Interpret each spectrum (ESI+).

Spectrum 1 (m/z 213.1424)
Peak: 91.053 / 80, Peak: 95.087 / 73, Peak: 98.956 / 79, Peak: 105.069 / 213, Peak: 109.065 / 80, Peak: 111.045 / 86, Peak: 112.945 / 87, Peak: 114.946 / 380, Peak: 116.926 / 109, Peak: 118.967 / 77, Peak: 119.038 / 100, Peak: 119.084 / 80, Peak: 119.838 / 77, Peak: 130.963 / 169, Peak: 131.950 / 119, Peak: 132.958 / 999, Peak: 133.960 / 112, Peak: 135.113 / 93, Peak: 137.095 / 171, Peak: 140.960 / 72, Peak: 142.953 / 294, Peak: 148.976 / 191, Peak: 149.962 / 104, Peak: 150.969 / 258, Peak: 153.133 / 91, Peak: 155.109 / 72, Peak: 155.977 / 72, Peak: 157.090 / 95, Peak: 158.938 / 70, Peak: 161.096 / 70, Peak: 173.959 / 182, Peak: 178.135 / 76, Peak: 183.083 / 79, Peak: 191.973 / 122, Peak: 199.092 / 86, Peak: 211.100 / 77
Low-mass fragments fit 95.087 C7H11+. RT = 4.6 min

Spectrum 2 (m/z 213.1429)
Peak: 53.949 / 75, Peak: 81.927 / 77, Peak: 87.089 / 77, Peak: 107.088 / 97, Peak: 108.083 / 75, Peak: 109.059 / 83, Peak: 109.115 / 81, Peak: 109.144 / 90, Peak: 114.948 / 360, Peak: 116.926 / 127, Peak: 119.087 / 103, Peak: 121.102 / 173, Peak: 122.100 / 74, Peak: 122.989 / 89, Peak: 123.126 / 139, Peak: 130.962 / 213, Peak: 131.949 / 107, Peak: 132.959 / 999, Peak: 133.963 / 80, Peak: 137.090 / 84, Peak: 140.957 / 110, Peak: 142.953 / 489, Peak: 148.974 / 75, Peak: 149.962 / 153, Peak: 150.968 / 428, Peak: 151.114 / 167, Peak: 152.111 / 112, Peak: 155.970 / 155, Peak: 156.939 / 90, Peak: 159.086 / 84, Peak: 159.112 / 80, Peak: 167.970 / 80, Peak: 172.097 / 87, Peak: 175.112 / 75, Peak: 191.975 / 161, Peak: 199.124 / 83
Low-mass fragments fit 121.102 C9H13+. RT = 4.7 min

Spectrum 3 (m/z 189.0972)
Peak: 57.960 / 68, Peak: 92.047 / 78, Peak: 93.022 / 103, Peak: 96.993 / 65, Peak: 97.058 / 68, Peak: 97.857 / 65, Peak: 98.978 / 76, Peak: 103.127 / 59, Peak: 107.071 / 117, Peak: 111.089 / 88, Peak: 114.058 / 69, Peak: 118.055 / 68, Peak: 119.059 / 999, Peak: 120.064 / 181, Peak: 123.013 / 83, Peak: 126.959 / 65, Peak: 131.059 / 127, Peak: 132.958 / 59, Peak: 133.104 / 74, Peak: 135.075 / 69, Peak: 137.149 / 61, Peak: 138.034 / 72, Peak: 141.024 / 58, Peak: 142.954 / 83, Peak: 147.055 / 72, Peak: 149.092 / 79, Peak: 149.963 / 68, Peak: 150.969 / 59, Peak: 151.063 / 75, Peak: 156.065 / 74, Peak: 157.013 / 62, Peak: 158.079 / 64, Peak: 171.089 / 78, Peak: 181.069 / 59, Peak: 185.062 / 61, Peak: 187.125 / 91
Tentative formulas, best first: C6H13N4O3+ (62% of fragment height). Top candidate: [M+H]+ of C6H12N4O3. If C6H13N4O3+: peaks explained: 171.089 C6H11N4O2+, 149.092 C5H13N2O3+, 135.075 C4H11N2O3+, 107.071 C4H11O3+, 96.993 C4HO3+. RT = 4.7 min

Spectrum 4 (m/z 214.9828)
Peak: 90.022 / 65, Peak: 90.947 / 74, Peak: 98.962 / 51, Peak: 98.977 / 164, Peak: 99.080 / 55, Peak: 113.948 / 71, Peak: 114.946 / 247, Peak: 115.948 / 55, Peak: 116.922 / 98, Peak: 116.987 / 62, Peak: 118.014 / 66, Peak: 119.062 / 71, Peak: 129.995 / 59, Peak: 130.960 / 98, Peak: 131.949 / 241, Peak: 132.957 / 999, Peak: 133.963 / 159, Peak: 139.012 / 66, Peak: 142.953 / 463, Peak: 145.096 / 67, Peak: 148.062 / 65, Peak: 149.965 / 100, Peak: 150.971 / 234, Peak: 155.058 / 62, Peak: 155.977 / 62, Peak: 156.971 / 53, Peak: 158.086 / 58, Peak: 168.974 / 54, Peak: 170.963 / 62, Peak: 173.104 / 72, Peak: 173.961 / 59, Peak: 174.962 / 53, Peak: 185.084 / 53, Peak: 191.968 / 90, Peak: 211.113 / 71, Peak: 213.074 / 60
Likely inorganic or metal-containing ion. (p = 0.80). RT = 4.9 min

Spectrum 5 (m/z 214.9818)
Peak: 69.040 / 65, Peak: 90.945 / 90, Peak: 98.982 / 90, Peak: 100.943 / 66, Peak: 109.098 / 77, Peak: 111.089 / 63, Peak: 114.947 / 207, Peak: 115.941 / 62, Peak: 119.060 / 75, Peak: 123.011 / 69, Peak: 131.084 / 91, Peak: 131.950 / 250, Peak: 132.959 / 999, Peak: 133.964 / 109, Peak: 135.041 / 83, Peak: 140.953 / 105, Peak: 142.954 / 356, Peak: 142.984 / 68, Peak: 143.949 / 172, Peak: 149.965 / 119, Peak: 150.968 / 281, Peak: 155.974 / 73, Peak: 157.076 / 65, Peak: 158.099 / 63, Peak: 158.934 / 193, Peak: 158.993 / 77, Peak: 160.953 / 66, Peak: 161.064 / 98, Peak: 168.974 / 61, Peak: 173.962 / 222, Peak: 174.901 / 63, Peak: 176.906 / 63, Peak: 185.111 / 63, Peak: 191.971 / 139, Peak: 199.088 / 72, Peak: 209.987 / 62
Likely inorganic or metal-containing ion. This scan alone may not settle the call. (p = 0.78). RT = 5.0 min

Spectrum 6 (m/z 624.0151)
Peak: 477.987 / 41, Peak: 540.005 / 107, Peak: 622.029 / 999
Likely inorganic or metal-containing ion. This scan alone may not settle the call. (p = 0.66). RT = 5.1 min

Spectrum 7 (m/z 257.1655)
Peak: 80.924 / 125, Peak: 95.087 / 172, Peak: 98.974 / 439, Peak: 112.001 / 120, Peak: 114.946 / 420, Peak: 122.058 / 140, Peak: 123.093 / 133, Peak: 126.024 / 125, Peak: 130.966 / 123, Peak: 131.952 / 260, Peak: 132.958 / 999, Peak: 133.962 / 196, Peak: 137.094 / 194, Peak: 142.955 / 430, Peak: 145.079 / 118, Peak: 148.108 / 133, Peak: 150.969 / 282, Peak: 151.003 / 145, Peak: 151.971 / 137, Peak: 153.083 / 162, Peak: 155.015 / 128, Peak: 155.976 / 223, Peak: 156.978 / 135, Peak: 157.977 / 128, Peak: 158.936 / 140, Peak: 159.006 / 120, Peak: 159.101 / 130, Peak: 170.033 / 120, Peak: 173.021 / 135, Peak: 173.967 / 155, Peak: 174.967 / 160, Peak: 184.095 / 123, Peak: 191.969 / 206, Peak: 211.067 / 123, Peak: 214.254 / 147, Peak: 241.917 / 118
Low-mass fragments fit 123.093 C7H11N2+, 95.087 C7H11+. RT = 5.1 min

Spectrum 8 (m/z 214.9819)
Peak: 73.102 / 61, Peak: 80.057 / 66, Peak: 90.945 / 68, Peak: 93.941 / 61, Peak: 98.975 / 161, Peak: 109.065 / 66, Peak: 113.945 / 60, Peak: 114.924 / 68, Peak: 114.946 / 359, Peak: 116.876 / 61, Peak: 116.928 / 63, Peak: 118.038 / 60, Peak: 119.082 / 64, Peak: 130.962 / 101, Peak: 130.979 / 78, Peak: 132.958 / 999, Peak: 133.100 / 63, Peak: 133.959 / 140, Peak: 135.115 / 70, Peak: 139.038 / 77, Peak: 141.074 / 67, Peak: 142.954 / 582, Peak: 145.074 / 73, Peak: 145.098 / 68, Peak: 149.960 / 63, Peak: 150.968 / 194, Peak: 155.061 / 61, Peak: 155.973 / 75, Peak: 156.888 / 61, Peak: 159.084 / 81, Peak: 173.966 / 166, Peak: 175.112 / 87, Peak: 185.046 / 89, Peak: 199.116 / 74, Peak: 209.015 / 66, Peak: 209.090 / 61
Likely inorganic or metal-containing ion. This scan alone may not settle the call. (p = 0.78). RT = 5.7 min

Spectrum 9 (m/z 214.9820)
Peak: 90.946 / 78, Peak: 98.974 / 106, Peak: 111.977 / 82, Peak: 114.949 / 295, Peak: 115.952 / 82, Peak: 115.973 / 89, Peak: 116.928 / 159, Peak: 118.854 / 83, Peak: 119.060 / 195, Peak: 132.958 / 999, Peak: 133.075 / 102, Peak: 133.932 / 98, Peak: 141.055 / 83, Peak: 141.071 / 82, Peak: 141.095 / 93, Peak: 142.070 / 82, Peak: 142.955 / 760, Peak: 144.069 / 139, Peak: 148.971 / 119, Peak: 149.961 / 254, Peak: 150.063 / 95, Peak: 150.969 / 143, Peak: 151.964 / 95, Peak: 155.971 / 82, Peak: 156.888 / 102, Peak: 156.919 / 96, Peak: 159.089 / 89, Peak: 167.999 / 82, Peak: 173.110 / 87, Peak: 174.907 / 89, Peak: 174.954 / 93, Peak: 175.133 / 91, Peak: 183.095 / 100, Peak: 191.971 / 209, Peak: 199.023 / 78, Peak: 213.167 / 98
Likely inorganic or metal-containing ion. This scan alone may not settle the call. (p = 0.78). RT = 5.8 min

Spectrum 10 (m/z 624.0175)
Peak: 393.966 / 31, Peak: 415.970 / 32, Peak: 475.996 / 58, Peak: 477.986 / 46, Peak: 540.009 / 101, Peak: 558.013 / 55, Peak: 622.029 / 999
Likely inorganic or metal-containing ion. This scan alone may not settle the call. (p = 0.75). RT = 5.8 min

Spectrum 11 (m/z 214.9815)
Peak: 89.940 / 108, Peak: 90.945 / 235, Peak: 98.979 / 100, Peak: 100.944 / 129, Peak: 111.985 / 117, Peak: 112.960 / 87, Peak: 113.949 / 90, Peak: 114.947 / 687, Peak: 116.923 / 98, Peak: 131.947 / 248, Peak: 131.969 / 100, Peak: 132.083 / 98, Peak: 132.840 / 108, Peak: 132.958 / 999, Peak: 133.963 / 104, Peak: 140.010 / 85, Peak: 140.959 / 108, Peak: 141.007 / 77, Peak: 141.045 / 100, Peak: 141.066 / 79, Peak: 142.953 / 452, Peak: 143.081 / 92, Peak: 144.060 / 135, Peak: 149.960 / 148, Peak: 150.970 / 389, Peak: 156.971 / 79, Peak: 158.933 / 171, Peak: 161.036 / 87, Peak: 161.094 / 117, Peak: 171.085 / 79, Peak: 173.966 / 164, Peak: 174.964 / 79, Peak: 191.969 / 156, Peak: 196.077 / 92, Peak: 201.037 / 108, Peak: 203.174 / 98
Likely inorganic or metal-containing ion. (p = 0.80). RT = 5.9 min

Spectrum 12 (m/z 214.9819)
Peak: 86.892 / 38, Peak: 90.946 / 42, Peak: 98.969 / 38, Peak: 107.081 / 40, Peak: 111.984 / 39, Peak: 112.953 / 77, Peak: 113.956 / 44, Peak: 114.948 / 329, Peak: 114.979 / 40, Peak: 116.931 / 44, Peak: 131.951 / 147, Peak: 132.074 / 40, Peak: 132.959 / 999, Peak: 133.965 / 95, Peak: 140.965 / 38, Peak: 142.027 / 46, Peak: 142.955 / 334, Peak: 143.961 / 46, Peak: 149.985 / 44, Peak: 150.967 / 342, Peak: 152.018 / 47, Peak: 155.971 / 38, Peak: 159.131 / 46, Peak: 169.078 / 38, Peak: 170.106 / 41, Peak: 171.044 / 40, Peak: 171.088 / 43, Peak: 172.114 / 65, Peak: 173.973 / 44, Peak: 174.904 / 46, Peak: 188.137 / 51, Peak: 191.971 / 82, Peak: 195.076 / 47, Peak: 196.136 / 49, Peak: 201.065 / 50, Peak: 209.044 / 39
Likely inorganic or metal-containing ion. (p = 0.80). RT = 5.9 min

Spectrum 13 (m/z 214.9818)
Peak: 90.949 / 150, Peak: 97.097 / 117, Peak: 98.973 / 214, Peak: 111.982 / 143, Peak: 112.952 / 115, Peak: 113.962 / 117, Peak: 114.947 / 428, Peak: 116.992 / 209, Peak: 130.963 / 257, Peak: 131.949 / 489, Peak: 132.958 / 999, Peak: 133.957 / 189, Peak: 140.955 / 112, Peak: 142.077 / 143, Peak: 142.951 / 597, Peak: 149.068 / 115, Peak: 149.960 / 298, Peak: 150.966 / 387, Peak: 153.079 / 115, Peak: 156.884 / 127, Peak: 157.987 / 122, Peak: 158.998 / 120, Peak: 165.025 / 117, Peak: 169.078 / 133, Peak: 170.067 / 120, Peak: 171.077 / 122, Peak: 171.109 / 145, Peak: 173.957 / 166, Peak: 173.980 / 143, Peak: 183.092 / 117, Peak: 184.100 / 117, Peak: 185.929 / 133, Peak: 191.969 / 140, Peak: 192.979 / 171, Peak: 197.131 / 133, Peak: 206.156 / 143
Likely inorganic or metal-containing ion. This scan alone may not settle the call. (p = 0.78). RT = 6.0 min

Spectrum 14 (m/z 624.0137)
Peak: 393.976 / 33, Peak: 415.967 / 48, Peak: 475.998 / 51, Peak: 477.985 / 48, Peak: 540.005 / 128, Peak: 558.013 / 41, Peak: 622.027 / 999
Likely inorganic or metal-containing ion. This scan alone may not settle the call. (p = 0.55). RT = 6.1 min

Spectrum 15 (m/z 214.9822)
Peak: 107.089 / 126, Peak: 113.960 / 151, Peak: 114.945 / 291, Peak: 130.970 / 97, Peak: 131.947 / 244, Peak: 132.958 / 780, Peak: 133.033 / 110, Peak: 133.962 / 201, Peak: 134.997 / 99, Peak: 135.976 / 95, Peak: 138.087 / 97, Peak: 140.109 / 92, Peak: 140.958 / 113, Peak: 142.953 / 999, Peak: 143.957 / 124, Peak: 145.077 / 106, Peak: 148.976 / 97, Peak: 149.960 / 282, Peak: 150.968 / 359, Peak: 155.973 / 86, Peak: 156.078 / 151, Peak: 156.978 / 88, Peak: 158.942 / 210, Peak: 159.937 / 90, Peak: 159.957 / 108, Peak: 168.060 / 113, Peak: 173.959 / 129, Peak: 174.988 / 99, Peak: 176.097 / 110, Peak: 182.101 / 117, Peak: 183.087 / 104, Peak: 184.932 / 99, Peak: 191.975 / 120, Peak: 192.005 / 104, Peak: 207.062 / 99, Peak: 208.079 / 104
Likely inorganic or metal-containing ion. This scan alone may not settle the call. (p = 0.78). RT = 6.1 min

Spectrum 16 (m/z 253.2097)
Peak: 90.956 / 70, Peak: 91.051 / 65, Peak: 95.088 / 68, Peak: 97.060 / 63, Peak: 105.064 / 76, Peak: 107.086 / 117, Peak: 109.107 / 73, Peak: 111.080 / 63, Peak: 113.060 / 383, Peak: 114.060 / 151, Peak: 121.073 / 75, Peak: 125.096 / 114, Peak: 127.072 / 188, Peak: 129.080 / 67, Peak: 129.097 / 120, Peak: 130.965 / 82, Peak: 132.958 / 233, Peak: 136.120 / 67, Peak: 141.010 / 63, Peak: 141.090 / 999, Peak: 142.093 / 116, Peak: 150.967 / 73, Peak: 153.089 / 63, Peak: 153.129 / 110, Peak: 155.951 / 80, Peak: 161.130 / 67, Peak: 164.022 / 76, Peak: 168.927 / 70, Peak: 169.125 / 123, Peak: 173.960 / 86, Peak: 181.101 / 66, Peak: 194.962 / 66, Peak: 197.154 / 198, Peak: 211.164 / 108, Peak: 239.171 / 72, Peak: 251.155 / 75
Precursor loses C3H6 to 211.164. RT = 6.3 min

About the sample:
Instrument: impact
Study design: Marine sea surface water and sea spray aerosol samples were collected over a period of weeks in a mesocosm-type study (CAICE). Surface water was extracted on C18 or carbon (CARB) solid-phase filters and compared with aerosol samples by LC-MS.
Run details: extract: aerosol headspace collection; method: injection 10 uL; material: sea spray aerosol
Dataset: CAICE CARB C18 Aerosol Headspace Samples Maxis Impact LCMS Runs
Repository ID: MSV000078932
